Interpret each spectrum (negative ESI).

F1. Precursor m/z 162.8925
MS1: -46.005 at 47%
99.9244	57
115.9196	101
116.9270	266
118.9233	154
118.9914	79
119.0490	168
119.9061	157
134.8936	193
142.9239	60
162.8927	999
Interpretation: Likely inorganic or metal-containing ion. (p = 0.80). Observed at 220 s. Energy setting: 21.5.

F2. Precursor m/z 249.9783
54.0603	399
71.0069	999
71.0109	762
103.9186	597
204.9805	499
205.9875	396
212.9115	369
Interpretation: Likely inorganic or metal-containing ion. This scan alone may not settle the call. (p = 0.78). Observed at 219 s. Energy setting: 21.5.

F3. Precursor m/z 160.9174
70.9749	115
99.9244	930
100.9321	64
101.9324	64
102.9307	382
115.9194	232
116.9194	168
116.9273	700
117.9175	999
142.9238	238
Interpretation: Likely inorganic or metal-containing ion. (p = 0.80) The spectrum may be mixed. Observed at 220 s. Energy setting: 21.5.

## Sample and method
Sample origin: Solanum lycopersicum
Mass spectrometer: Thermo Q Exactive Plus Orbitrap
Strain: Moneymaker
Method: C30 reversed phase, negative mode
Material: roots
Extract: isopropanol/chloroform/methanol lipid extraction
Treatment: hypoxia (48 h waterlogging)
Data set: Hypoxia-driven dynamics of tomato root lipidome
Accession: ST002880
